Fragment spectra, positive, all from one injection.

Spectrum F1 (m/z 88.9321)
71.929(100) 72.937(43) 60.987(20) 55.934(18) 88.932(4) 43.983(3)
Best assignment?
Reads as inorganic or metal-containing ion. Estimated probability 0.80.

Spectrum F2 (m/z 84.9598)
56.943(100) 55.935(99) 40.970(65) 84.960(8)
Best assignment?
Reads as inorganic or metal-containing ion. Estimated probability 0.80.

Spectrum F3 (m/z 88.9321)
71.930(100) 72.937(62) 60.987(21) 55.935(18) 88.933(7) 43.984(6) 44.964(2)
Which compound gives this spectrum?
Reads as inorganic or metal-containing ion. Estimated probability 0.80.

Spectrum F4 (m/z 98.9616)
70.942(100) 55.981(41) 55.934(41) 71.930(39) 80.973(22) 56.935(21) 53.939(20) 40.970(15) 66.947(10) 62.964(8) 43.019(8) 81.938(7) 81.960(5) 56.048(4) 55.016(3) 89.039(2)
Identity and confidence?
Reads as inorganic or metal-containing ion. Estimated probability 0.80.

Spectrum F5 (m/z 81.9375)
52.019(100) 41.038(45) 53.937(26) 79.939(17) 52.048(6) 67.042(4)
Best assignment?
Not annotated.

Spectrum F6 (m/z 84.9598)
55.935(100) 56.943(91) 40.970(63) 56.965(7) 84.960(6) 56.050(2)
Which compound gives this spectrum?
Reads as inorganic or metal-containing ion. Estimated probability 0.80.

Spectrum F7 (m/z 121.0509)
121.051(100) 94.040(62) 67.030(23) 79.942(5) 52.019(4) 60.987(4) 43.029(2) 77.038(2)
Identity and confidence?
[M+H]+ of C5H4N4, probably Purine, c1ncc2nc[nH]c2n1. Likely class: Diazines. Estimated probability 0.80.
Possible structures for C5H4N4 [M+H]+ (probability): 0.80 Purine, c1ncc2nc[nH]c2n1; 0.04 4-aminopyrimidine-5-carbonitrile, N#Cc1cncnc1N; 0.03 1H-pyrrolo[2,3-d]imidazol-5-imine, N=C1C=c2[nH]cnc2=N1; 0.13 not listed
Assigned peaks: 121.051 = C5H5N4+ (precursor); 94.040 = C4H4N3+ (loss of HCN); 67.030 = C3H3N2+ (loss of C2H2N2); 52.019 = C3H2N+ (loss of C2H3N3)

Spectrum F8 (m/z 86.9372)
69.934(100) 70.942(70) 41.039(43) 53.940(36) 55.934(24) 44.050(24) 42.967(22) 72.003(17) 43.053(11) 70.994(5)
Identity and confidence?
No confident match or formula.

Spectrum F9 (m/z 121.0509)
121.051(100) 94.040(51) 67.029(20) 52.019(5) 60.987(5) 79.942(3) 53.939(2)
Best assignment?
[M+H]+ of C5H4N4, probably Purine, c1ncc2nc[nH]c2n1. Likely class: Diazines. Estimated probability 0.80.
Possible structures for C5H4N4 [M+H]+ (probability): 0.80 Purine, c1ncc2nc[nH]c2n1; 0.04 4-aminopyrimidine-5-carbonitrile, N#Cc1cncnc1N; 0.03 1H-pyrrolo[2,3-d]imidazol-5-imine, N=C1C=c2[nH]cnc2=N1; 0.13 not listed
Assigned peaks: 121.051 = C5H5N4+ (precursor); 94.040 = C4H4N3+ (loss of HCN); 67.029 = C3H3N2+ (loss of C2H2N2); 52.019 = C3H2N+ (loss of C2H3N3)

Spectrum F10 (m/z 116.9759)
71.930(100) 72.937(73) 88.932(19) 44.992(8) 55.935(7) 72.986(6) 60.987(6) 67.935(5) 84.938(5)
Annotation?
Reads as inorganic or metal-containing ion. Estimated probability 0.80.

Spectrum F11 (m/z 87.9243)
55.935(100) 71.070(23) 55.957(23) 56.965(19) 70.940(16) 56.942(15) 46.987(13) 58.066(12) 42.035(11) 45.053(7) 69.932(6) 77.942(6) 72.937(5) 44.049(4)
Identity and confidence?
Reads as inorganic or metal-containing ion. Estimated probability 0.80.

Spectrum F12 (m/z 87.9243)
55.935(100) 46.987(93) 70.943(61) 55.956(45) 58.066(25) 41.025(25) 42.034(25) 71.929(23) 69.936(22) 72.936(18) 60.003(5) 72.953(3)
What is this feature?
Reads as inorganic or metal-containing ion. Estimated probability 0.80.

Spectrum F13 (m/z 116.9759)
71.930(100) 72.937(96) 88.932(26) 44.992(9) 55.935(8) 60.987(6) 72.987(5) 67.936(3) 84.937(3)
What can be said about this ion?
Reads as inorganic or metal-containing ion. Estimated probability 0.80.

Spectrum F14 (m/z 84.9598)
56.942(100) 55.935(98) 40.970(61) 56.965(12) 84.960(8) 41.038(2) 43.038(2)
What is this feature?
Reads as inorganic or metal-containing ion. Estimated probability 0.80.

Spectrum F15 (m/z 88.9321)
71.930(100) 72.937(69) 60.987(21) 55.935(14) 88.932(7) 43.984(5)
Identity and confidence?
Reads as inorganic or metal-containing ion. Estimated probability 0.80.

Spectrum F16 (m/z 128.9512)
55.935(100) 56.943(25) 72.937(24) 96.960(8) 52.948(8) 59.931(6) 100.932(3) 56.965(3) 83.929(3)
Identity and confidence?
Reads as inorganic or metal-containing ion. Estimated probability 0.80.

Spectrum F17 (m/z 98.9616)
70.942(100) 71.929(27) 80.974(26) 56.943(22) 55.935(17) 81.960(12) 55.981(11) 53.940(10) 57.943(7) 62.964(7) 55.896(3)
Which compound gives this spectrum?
Reads as inorganic or metal-containing ion. Estimated probability 0.80.

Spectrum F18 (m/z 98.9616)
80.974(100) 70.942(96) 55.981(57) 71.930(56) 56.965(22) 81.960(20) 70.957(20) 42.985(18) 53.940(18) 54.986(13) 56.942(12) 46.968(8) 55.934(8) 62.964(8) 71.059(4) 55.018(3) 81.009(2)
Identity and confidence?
Reads as inorganic or metal-containing ion. Estimated probability 0.80.

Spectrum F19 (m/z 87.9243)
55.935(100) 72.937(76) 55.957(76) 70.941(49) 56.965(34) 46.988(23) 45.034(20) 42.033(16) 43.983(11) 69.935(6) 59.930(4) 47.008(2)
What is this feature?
Reads as inorganic or metal-containing ion. Estimated probability 0.80.

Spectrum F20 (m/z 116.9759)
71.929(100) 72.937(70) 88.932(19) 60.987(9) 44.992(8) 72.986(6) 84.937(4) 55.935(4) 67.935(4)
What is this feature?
Reads as inorganic or metal-containing ion. Estimated probability 0.80.

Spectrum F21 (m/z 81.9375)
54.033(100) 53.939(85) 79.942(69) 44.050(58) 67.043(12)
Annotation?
Unassigned.

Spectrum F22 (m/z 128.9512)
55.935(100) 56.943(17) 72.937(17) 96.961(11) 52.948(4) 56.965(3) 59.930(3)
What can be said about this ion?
Reads as inorganic or metal-containing ion. Estimated probability 0.80.

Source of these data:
Organism: Homo sapiens
Mass spectrometer: 6545 Q-TOF LC/MS
Study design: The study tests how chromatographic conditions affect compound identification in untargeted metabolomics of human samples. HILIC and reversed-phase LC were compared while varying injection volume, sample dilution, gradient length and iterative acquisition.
Dose: 50 uL injection
Data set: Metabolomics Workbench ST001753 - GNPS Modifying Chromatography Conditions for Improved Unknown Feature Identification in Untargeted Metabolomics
